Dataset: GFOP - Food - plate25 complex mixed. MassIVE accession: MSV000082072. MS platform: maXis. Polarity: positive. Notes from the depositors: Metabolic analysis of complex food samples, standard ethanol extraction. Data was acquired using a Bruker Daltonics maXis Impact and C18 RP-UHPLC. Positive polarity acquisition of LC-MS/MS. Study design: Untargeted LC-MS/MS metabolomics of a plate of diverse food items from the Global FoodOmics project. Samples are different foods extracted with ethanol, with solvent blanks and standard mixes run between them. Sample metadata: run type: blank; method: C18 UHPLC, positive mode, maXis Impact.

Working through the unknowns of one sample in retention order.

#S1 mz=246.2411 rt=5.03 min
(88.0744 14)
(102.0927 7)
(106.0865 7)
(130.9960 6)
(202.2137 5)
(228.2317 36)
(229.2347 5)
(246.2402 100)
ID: Low-mass fragments fit 106.0865 C4H12NO2+, 88.0744 C4H10NO+.

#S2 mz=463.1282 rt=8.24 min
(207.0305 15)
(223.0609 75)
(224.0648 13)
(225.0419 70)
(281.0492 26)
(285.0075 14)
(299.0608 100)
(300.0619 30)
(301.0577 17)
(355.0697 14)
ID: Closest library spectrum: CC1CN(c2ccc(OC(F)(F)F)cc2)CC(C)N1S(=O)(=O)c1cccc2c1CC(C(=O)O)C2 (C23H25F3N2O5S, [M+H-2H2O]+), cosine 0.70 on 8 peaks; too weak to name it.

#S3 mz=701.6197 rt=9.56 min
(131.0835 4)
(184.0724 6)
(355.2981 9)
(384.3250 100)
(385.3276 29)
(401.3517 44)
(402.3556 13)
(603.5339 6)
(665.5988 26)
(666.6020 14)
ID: Ion formula probably C44H81N2O4+. Class: Fatty Acyls.
Peak assignments: m/z 355.2981 C25H39O+ | m/z 384.3250 C26H42NO+ | m/z 401.3517 C26H45N2O+ | m/z 603.5339 C39H71O4+ (loss of C5H10N2) | m/z 665.5988 C44H77N2O2+ (loss of 2 H2O) | m/z 666.6020 C44H78N2O2+•
Chance of each structure for C44H80N2O4 [M+H]+: CCCCCCC(O)CCCCCCCCCCC(=O)NCc1cccc(CNC(=O)CCCCCCCCCCC(O)CCCCCC)c1 (0.28) | CCCCCCC(O)CCCCCCCCCCC(=O)NCc1ccc(CNC(=O)CCCCCCCCCCC(O)CCCCCC)cc1 (0.17) | CCCCCCCC(O)CCCCCCCCCC(=O)NCc1cccc(CNC(=O)CCCCCCCCCC(O)CCCCCCC)c1 (0.03) | something else (0.52)

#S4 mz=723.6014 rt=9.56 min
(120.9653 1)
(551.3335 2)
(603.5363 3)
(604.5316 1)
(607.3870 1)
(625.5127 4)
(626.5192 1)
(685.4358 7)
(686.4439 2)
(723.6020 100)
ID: Ion formula probably C44H80N2NaO4+. Another ion of the same compound would help confirm this.

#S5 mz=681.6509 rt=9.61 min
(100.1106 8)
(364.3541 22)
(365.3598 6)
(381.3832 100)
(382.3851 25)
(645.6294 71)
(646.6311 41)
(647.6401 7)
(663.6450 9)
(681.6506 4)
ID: Tentatively CCCCCCC(O)CCCCCCCCCCC(=O)NCCCCCCNC(=O)CCCCCCCCCCC(O)CCCCCC or a related isomer (C42H84N2O4, [M+H]+). Class: Fatty Acyls.
Peak assignments: m/z 381.3832 C24H49N2O+ | m/z 645.6294 C42H81N2O2+ (loss of 2 H2O) | m/z 681.6506 C42H85N2O4+ (precursor)
Chance of each structure for C42H84N2O4 [M+H]+: CCCCCCC(O)CCCCCCCCCCC(=O)NCCCCCCNC(=O)CCCCCCCCCCC(O)CCCCCC (0.51) | CCCCCCCCC(O)CCCCCCCCC(=O)NCCCCCCNC(=O)CCCCCCCCC(O)CCCCCCCC (0.04) | something else (0.45)

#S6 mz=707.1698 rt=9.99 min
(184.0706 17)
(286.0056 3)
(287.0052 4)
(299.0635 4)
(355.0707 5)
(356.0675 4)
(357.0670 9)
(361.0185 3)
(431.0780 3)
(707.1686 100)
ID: Likely siloxane background ion. This scan alone may not settle the call.

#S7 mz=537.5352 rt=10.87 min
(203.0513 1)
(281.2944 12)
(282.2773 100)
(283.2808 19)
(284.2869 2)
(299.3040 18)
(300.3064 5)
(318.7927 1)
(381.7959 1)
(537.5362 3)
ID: Tentatively N-[2-(hexadecanoylamino)ethyl]hexadecanamide, CCCCCCCCCCCCCCCC(=O)NCCNC(=O)CCCCCCCCCCCCCCC or a related isomer (C34H68N2O2, [M+H]+). Class: Fatty Acyls.
Peak assignments: m/z 281.2944 C18H37N2+ | m/z 282.2773 C18H36NO+ | m/z 299.3040 C18H39N2O+ | m/z 537.5362 C34H69N2O2+ (precursor)
Chance of each structure for C34H68N2O2 [M+H]+: N-[2-(hexadecanoylamino)ethyl]hexadecanamide, CCCCCCCCCCCCCCCC(=O)NCCNC(=O)CCCCCCCCCCCCCCC (0.68) | something else (0.32)

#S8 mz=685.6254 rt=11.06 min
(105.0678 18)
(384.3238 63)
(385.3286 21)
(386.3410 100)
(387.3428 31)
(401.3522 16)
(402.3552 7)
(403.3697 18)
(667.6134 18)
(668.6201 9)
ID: Ion formula probably C44H81N2O3+.
Peak assignments: m/z 384.3238 C26H42NO+ | m/z 386.3410 C26H44NO+ | m/z 401.3522 C26H45N2O+ | m/z 403.3697 C26H47N2O+ | m/z 667.6134 C44H79N2O2+ (loss of H2O)
Chance of each structure for C44H80N2O3 [M+H]+: CCCCCCCCCCCCCCCCCC(=O)NCc1cccc(CNC(=O)CCCCCCCCCCC(O)CCCCCC)c1 (0.26) | something else (0.74)

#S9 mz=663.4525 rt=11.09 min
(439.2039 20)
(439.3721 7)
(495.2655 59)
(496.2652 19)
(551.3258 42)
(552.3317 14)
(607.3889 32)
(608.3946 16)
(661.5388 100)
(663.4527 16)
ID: Composition C42H64O4P+; not identified further. Class: Organic phosphoric acids and derivatives.
Peak assignments: m/z 439.2039 C26H32O4P+ | m/z 495.2655 C30H40O4P+ (loss of C12H24) | m/z 551.3258 C34H48O4P+ (loss of C8H16) | m/z 607.3889 C38H56O4P+ (loss of C4H8) | m/z 663.4527 C42H64O4P+ (precursor)

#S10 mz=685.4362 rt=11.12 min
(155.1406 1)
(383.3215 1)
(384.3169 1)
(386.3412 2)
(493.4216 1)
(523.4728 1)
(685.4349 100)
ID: Composition C42H63NaO4P+; not identified further. Another ion of the same compound would help confirm this.

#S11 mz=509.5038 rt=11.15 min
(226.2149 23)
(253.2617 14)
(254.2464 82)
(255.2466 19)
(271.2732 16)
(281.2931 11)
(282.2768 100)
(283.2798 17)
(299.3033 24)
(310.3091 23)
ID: Tentatively N-[2-(tetradecanoylamino)ethyl]hexadecanamide, CCCCCCCCCCCCCCCC(=O)NCCNC(=O)CCCCCCCCCCCCC or a related isomer (C32H64N2O2, [M+H]+). Class: Fatty Acyls.
Peak assignments: m/z 226.2149 C14H28NO+ | m/z 253.2617 C16H33N2+ | m/z 254.2464 C16H32NO+ | m/z 271.2732 C16H35N2O+ | m/z 281.2931 C18H37N2+ | m/z 282.2768 C18H36NO+ | m/z 299.3033 C18H39N2O+ | m/z 310.3091 C20H40NO+ (loss of C12H25NO)
Chance of each structure for C32H64N2O2 [M+H]+: N-[2-(tetradecanoylamino)ethyl]hexadecanamide, CCCCCCCCCCCCCCCC(=O)NCCNC(=O)CCCCCCCCCCCCC (0.50) | something else (0.50)

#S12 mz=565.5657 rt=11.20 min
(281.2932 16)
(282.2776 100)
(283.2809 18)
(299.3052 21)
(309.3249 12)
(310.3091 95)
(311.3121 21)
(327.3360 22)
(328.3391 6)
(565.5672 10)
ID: Tentatively N-[2-(hexadecanoylamino)ethyl]octadecanamide, CCCCCCCCCCCCCCCCCC(=O)NCCNC(=O)CCCCCCCCCCCCCCC or a related isomer (C36H72N2O2, [M+H]+). Class: Fatty Acyls.
Peak assignments: m/z 281.2932 C18H37N2+ | m/z 282.2776 C18H36NO+ | m/z 299.3052 C18H39N2O+ | m/z 309.3249 C20H41N2+ | m/z 310.3091 C20H40NO+ | m/z 327.3360 C20H43N2O+ | m/z 565.5672 C36H73N2O2+ (precursor)
Chance of each structure for C36H72N2O2 [M+H]+: N-[2-(hexadecanoylamino)ethyl]octadecanamide, CCCCCCCCCCCCCCCCCC(=O)NCCNC(=O)CCCCCCCCCCCCCCC (0.43) | something else (0.57)

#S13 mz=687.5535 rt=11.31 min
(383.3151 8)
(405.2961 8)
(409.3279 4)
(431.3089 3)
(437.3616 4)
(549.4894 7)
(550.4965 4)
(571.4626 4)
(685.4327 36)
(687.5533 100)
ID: Composition C41H76NaO6+; not identified further.

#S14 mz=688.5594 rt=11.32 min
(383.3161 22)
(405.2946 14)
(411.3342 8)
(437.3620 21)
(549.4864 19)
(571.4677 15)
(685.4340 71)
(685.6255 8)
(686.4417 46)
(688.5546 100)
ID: Ion formula probably C41H76NaO6+. The selected precursor is its M+1 isotope peak.

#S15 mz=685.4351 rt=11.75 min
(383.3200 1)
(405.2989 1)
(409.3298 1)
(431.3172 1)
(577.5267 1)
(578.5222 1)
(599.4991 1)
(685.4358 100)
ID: Composition C42H63NaO4P+; not identified further. Another ion of the same compound would help confirm this.

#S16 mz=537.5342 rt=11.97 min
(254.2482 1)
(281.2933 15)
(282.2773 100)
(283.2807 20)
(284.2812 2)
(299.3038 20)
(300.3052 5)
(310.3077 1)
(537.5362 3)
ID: Tentatively N-[2-(hexadecanoylamino)ethyl]hexadecanamide, CCCCCCCCCCCCCCCC(=O)NCCNC(=O)CCCCCCCCCCCCCCC or a related isomer (C34H68N2O2, [M+H]+). Class: Fatty Acyls.
Peak assignments: m/z 281.2933 C18H37N2+ | m/z 282.2773 C18H36NO+ | m/z 299.3038 C18H39N2O+ | m/z 537.5362 C34H69N2O2+ (precursor)
Chance of each structure for C34H68N2O2 [M+H]+: N-[2-(hexadecanoylamino)ethyl]hexadecanamide, CCCCCCCCCCCCCCCC(=O)NCCNC(=O)CCCCCCCCCCCCCCC (0.68) | something else (0.32)

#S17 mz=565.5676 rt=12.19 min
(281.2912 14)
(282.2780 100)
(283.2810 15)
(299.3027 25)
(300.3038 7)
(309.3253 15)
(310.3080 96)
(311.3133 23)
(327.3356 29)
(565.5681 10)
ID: Tentatively N-[2-(hexadecanoylamino)ethyl]octadecanamide, CCCCCCCCCCCCCCCCCC(=O)NCCNC(=O)CCCCCCCCCCCCCCC or a related isomer (C36H72N2O2, [M+H]+). Class: Fatty Acyls.
Peak assignments: m/z 282.2780 C18H36NO+ | m/z 309.3253 C20H41N2+ | m/z 310.3080 C20H40NO+ | m/z 327.3356 C20H43N2O+ | m/z 565.5681 C36H73N2O2+ (precursor)
Chance of each structure for C36H72N2O2 [M+H]+: N-[2-(hexadecanoylamino)ethyl]octadecanamide, CCCCCCCCCCCCCCCCCC(=O)NCCNC(=O)CCCCCCCCCCCCCCC (0.43) | something else (0.57)

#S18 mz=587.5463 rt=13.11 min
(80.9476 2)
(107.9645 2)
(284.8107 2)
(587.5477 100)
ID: Composition C36H72N2NaO2+; not identified further. Another ion of the same compound would help confirm this.

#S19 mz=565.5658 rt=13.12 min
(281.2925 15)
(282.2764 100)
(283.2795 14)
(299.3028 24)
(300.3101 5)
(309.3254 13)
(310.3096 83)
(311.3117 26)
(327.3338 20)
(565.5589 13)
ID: Ion formula probably C36H73N2O2+. The call may need more than this one scan.

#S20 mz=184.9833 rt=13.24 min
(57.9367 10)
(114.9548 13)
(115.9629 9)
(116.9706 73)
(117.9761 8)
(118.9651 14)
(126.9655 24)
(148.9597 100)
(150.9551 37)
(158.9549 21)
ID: Likely inorganic or metal-containing ion.
